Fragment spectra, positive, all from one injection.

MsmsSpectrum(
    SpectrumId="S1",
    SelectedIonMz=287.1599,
    peaks=[(106.037,0.03),(112.089,0.05),(116.030,0.03),(116.070,1.00,"C5H10NO2+"),(117.069,0.05,"C9H9+"),(120.079,0.04,"C8H10N+"),(127.084,0.04),(153.124,0.02),(155.075,0.03),(157.106,0.05),(169.108,0.10),(170.119,0.02),(186.100,0.02),(186.133,0.09),(197.103,0.11),(214.127,0.60),(215.131,0.10),(216.129,0.03),(217.136,0.03),(245.133,0.02),(264.136,0.03)]
)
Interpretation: C13H23N2O5+; most likely C13H22N2O5 as [M+H]+. No structure assigned. This scan alone may not settle the call. (p = 0.72). Eluted at 2.4 min.

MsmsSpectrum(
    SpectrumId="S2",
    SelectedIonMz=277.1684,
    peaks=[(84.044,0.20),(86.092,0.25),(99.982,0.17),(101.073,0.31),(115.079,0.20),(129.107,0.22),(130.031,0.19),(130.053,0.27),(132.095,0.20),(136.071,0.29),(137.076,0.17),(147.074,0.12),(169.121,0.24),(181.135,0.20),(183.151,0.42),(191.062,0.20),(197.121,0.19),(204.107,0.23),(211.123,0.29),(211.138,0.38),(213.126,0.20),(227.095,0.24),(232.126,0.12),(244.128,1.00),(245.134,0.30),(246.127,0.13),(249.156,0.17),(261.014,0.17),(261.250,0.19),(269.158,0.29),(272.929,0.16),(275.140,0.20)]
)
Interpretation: Losses from the precursor: CH5N to 246.127. Eluted at 2.4 min.

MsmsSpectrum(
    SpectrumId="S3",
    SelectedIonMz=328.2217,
    peaks=[(86.097,0.05,"C5H12N+"),(101.066,0.06),(114.086,0.05),(116.070,1.00,"C5H10NO2+"),(117.070,0.20,"C9H9+"),(118.032,0.08),(121.081,0.04),(130.062,0.06),(138.090,0.05,"C8H12NO+"),(170.122,0.06),(183.149,0.15,"C10H19N2O+"),(184.150,0.05),(185.161,0.38),(186.170,0.10),(197.124,0.19),(203.089,0.06),(204.064,0.06),(211.145,0.22,"C11H19N2O2+"),(213.158,0.47,"C11H21N2O2+"),(214.161,0.12),(225.018,0.06),(225.121,0.08,"C11H17N2O3+"),(229.154,0.36,"C11H21N2O3+"),(239.004,0.04),(248.999,0.07),(251.081,0.05),(253.040,0.05),(267.268,0.06),(269.109,0.05),(301.024,0.06),(314.150,0.05),(316.165,0.04),(317.085,0.08),(323.096,0.04),(326.201,0.07),(328.222,0.45,"C16H30N3O4+ precursor")]
)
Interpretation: C16H30N3O4+; most likely C16H29N3O4 as [M+H]+. No structure assigned. Likely class: Carboxylic acids and derivatives. (p = 0.84). Eluted at 2.3 min.
Chance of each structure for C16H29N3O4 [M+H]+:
Val-Ile-Pro, CCC(C)C(NC(=O)C(N)C(C)C)C(=O)N1CCCC1C(=O)O 14%
Val-Leu-Pro, CC(C)CC(NC(=O)C(N)C(C)C)C(=O)N1CCCC1C(=O)O 13%
Ile-Val-Pro, CCC(C)C(N)C(=O)NC(C(=O)N1CCCC1C(=O)O)C(C)C 13%
Leu-Val-Pro, CC(C)CC(N)C(=O)NC(C(=O)N1CCCC1C(=O)O)C(C)C 10%
not listed 50%

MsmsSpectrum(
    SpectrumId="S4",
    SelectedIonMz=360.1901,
    peaks=[(116.051,0.03),(116.071,0.13,"C5H10NO2+"),(117.076,0.02),(120.079,0.04),(217.132,0.51,"C13H17N2O+"),(218.135,0.05),(229.155,0.03),(245.127,1.00,"C14H17N2O2+"),(246.129,0.15),(263.139,0.19,"C14H19N2O3+"),(264.141,0.03),(360.191,0.85,"C19H26N3O4+ precursor")]
)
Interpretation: Likely Pro-Phe-Pro, O=C(NC(Cc1ccccc1)C(=O)N1CCCC1C(=O)O)C1CCCN1 or a close isomer (C19H25N3O4, [M+H]+). Likely class: Polypeptides. (p = 0.72). Eluted at 2.4 min.
Chance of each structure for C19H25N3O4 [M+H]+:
Pro-Phe-Pro, O=C(NC(Cc1ccccc1)C(=O)N1CCCC1C(=O)O)C1CCCN1 72%
Phe-Pro-Pro, NC(Cc1ccccc1)C(=O)N1CCCC1C(=O)N1CCCC1C(=O)O 8%
not listed 20%

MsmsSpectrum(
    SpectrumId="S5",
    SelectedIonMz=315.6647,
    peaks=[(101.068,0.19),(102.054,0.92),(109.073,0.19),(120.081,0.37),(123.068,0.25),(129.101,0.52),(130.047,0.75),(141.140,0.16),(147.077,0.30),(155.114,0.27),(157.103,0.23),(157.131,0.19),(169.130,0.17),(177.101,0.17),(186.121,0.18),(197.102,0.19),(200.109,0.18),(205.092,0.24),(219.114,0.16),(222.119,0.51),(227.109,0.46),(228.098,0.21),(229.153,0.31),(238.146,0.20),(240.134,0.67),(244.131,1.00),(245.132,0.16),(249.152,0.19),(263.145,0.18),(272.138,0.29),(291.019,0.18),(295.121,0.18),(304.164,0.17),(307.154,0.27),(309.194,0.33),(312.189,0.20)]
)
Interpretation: By mass alone: 102.054 C4H8NO2+. Eluted at 2.4 min.

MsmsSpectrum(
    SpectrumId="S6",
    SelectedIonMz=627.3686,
    peaks=[(147.067,0.11),(166.056,0.12),(171.097,0.14),(181.091,0.11,"C4H13N4O4+"),(183.145,0.15),(197.129,0.26,"C10H17N2O2+"),(199.111,0.11,"C14H15O+"),(208.099,0.14),(217.120,0.09),(218.120,0.10),(222.118,0.11,"C6H16N5O4+"),(223.103,0.12,"C6H15N4O5+"),(242.094,0.09),(244.123,1.00,"C5H18N5O6+"),(245.120,0.13),(264.211,0.11),(312.194,0.16),(316.139,0.11),(333.168,0.09),(340.208,0.11),(341.197,0.10),(346.066,0.10),(369.181,0.12),(379.177,0.13),(407.041,0.11),(411.258,0.11),(412.257,0.13),(415.220,0.25,"C18H31N4O7+"),(420.190,0.12),(446.234,0.11,"C21H36NO9+"),(471.226,0.10),(528.302,0.10,"C24H42N5O8+"),(553.208,0.09),(612.295,0.17),(624.025,0.18),(627.370,0.88,"C29H51N6O9+ precursor")]
)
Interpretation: C29H51N6O9+; most likely C29H50N6O9 as [M+H]+. No structure assigned. This scan alone may not settle the call. (p = 0.75). Eluted at 2.4 min.
Chance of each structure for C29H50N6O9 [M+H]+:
CCC(C)C(NC(=O)C1CCCN1C(=O)C(N)C(C)C)C(=O)NC(C(=O)N1CCCC1C(=O)NC(C(=O)O)C(C)O)C(C)O 14%
not listed 86%

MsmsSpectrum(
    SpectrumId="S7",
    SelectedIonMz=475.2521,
    peaks=[(116.073,0.05),(136.077,0.02),(169.131,0.03),(185.042,0.03),(187.149,0.03,"C14H19+"),(197.102,0.06),(197.125,0.20,"C5H17N4O4+"),(198.109,0.04),(198.134,0.05),(200.092,0.03,"C9H14NO4+"),(201.122,0.05,"C9H17N2O3+"),(208.102,0.02),(220.940,0.03),(231.147,0.03,"C14H19N2O+"),(233.126,0.21),(234.126,0.04,"C17H16N+"),(261.123,0.15,"C14H17N2O3+"),(263.134,0.03,"C9H19N4O5+"),(267.111,0.03,"C16H15N2O2+"),(279.123,0.15,"C15H19O5+"),(280.127,0.02),(280.154,0.03,"C15H22NO4+"),(282.133,0.02,"C14H20NO5+"),(290.162,0.03),(299.085,0.04),(310.108,0.03),(360.186,0.11),(361.208,0.03),(372.176,0.03,"C21H26NO5+"),(377.182,0.02),(379.127,0.03),(385.207,0.02),(396.235,0.03),(404.137,0.03),(410.228,0.03,"C20H32N3O6+"),(475.253,1.00,"C24H35N4O6+ precursor")]
)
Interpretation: C24H35N4O6+; most likely C24H34N4O6 as [M+H]+. No structure assigned. This scan alone may not settle the call. (p = 0.80). Eluted at 2.4 min.
Chance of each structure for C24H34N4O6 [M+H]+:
CC(C)C(N)C(=O)N1CCCC1C(=O)NC(Cc1ccc(O)cc1)C(=O)N1CCCC1C(=O)O (in silico) 14%
not listed 86%

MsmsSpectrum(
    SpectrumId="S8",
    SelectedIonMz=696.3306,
    peaks=[(167.083,0.11),(171.119,0.11),(177.105,0.07),(201.123,0.08),(217.122,0.07,"C14H17O2+"),(226.099,0.10),(235.115,0.07),(249.111,0.15),(252.161,0.14),(265.117,0.07),(307.178,0.10),(308.147,0.10),(312.194,0.08),(315.177,0.07),(332.159,0.09),(341.144,0.08),(365.225,0.10),(367.232,0.07),(373.075,0.07),(382.178,0.07),(398.173,0.09),(418.180,0.07),(420.138,0.09),(425.216,0.26),(426.199,0.11),(431.074,0.08),(468.180,0.07),(471.224,0.12),(505.256,0.08),(568.282,0.22),(569.288,0.14),(571.266,0.08),(609.235,0.08),(651.315,0.17,"C31H44N6NaO8+"),(676.286,0.09),(696.335,1.00,"C32H47N7NaO9+ precursor")]
)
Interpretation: Best ion formula, uncertain: C32H47N7NaO9+. Another ion of the same compound would help confirm this. (p = 0.69). Eluted at 2.4 min.

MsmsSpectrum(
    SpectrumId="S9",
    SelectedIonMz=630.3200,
    peaks=[(120.087,0.05),(130.045,0.05),(147.076,0.09,"C5H11N2O3+"),(181.096,0.04,"C9H13N2O2+"),(197.129,0.04),(222.122,0.10,"C11H16N3O2+"),(227.109,0.05),(231.149,0.05,"C14H19N2O+"),(240.136,0.16),(241.132,0.06,"C15H17N2O+"),(243.062,0.04),(244.081,0.04),(244.129,0.94),(245.131,0.14),(256.105,0.06),(268.143,0.06,"C16H18N3O+"),(292.206,0.04),(297.202,0.04),(310.199,0.04),(311.208,0.06),(312.201,0.04),(318.169,0.08),(323.166,0.06),(359.157,0.04),(359.208,0.06),(369.196,0.05,"C13H29N4O8+"),(382.172,0.04),(385.720,0.05),(387.204,0.07),(391.197,0.05),(393.172,0.04),(411.258,0.06),(422.242,0.05),(627.366,0.15),(628.362,0.18),(630.322,1.00,"C30H44N7O8+ precursor")]
)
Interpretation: C30H44N7O8+; most likely C30H43N7O8 as [M+H]+. No structure assigned. Likely class: Polypeptides. This scan alone may not settle the call. (p = 0.92). Eluted at 2.4 min.
Chance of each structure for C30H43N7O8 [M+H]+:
NCCCCC(NC(=O)C1CCC(=O)N1)C(=O)NC(Cc1ccccc1)C(=O)N1CCCC1C(=O)NC(CCC(N)=O)C(=O)O (in silico) 21%
not listed 79%

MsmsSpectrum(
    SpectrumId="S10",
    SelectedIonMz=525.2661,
    peaks=[(95.008,0.16),(164.076,0.15),(173.088,0.23),(180.094,0.20),(191.069,0.24),(217.117,0.22),(217.135,0.18),(219.143,0.13,"C8H19N4O3+"),(240.126,0.13,"C13H14N5+"),(244.131,1.00),(245.129,0.12),(281.148,0.07),(286.121,0.20),(289.092,0.16),(318.104,0.10),(327.124,0.07,"C8H19N6O8+"),(358.193,0.22),(360.226,0.17),(367.225,0.24),(374.185,0.13),(379.128,0.25),(436.208,0.20,"C21H30N3O7+"),(451.161,0.13),(473.232,0.18,"C19H33N6O8+"),(475.272,0.10),(484.157,0.12),(493.275,0.15),(497.207,0.15),(506.092,0.06),(506.245,0.10),(507.308,0.10),(520.444,0.07),(523.099,0.04),(523.686,0.17)]
)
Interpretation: C23H37N6O8+; most likely C23H36N6O8 as [M+H]+. No structure assigned. Likely class: Polypeptides. This scan alone may not settle the call. (p = 0.83). Eluted at 2.4 min.

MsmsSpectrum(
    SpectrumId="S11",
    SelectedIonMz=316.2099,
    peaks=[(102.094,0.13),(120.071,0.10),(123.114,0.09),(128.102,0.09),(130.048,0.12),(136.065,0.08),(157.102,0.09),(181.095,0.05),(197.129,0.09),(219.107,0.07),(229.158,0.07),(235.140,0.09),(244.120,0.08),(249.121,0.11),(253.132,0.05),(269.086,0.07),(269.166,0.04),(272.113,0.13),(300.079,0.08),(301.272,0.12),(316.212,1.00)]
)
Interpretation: Best ion formula, uncertain: C16H30NO5+. This spectrum alone may not be enough to confirm it. Eluted at 2.2 min.

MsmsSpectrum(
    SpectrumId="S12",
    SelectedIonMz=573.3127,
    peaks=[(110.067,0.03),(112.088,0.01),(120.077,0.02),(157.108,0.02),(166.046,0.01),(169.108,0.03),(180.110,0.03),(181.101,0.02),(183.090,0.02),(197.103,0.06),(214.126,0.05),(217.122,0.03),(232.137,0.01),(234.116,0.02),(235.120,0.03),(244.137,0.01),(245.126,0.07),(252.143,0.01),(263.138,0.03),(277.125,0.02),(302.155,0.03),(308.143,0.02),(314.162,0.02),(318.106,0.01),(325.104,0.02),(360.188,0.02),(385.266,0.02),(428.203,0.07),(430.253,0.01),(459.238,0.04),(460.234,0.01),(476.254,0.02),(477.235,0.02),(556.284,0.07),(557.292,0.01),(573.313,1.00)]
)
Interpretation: Losses from the precursor: NH3 to 556.284. Candidate ion formulas, none certain: C30H45N4O5S+, score 0.10. Eluted at 2.4 min.

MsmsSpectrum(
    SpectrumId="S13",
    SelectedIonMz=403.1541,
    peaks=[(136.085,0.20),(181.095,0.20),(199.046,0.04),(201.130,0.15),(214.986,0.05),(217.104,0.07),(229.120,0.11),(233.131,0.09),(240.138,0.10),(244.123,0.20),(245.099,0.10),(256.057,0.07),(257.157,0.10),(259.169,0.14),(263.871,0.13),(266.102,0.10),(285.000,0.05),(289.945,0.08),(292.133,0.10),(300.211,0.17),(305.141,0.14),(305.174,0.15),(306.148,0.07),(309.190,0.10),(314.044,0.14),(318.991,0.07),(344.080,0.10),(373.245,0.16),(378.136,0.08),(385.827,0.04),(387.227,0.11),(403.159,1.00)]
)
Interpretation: Losses from the precursor: C3H9N to 344.080, H3PO4 to 305.174. Eluted at 2.2 min.

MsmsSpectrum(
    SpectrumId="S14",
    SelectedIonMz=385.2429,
    peaks=[(86.090,0.03),(101.071,0.03),(118.086,0.03),(127.090,0.05),(143.120,0.03),(155.081,0.12,"C7H11N2O2+"),(170.141,0.02),(171.112,0.03),(183.153,0.04),(184.152,0.03),(199.059,0.02),(202.049,0.03),(213.127,0.02),(215.138,1.00,"C10H19N2O3+"),(215.946,0.03),(216.139,0.19),(217.115,0.05,"C9H17N2O4+"),(226.157,0.03),(240.168,0.03),(254.111,0.02),(255.127,0.05),(266.116,0.04),(268.164,0.18,"C13H22N3O3+"),(269.171,0.06,"C15H25O4+"),(272.129,0.04),(272.160,0.26,"C12H22N3O4+"),(282.126,0.02),(286.122,0.04),(286.160,0.03),(319.049,0.03),(339.237,0.06,"C17H31N4O3+"),(340.247,0.02),(368.239,0.04),(383.175,0.05),(383.228,0.03),(385.242,0.81,"C18H33N4O5+ precursor")]
)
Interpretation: Best ion formula, uncertain: C18H33N4O5+. (p = 0.70). Eluted at 2.4 min.

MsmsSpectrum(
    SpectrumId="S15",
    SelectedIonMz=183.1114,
    peaks=[(97.971,0.04),(98.095,0.07,"C6H12N+"),(99.057,0.06,"C4H7N2O+"),(123.052,0.04),(127.115,0.09),(155.117,0.31,"C8H15N2O+"),(156.099,0.03),(156.121,0.03),(159.963,0.12),(165.099,0.03),(177.983,0.02),(183.111,1.00,"C9H15N2O2+ precursor")]
)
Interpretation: C9H15N2O2+; most likely C9H14N2O2 as [M+H]+. No structure assigned. This scan alone may not settle the call. (p = 0.79). Eluted at 2.4 min.

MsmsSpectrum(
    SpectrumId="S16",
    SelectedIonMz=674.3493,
    peaks=[(143.115,0.03),(147.072,0.03),(165.065,0.03),(172.118,0.04),(199.120,0.04),(209.091,0.04),(227.104,0.09),(233.124,0.26,"C8H17N4O4+"),(234.112,0.05,"C13H16NO3+"),(234.128,0.04),(240.177,0.04),(241.176,0.05,"C10H21N6O+"),(244.127,1.00),(245.126,0.25),(261.118,0.05,"C9H17N4O5+"),(268.163,0.04),(272.108,0.03),(323.177,0.04),(328.158,0.03),(333.177,0.04),(411.210,0.04),(429.196,0.03),(431.191,0.03),(431.218,0.03),(493.146,0.05),(501.289,0.04),(504.251,0.24),(505.239,0.04),(506.257,0.03),(566.268,0.04),(577.272,0.04),(603.264,0.03),(628.359,0.04),(631.348,0.04),(636.295,0.03),(674.347,0.55,"C32H48N7O9+ precursor")]
)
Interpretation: Best ion formula, uncertain: C32H48N7O9+. (p = 0.58). Eluted at 2.4 min.
Chance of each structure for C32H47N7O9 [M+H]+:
CC(N)C(=O)NC(C(=O)N1CCCC1C(=O)NC(Cc1ccc(O)cc1)C(=O)N1CCCC1C(=O)NC(CCC(N)=O)C(=O)O)C(C)C 20%
not listed 80%

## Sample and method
Sample origin: Staphylococcus aureus
MS platform: maXis
Preparation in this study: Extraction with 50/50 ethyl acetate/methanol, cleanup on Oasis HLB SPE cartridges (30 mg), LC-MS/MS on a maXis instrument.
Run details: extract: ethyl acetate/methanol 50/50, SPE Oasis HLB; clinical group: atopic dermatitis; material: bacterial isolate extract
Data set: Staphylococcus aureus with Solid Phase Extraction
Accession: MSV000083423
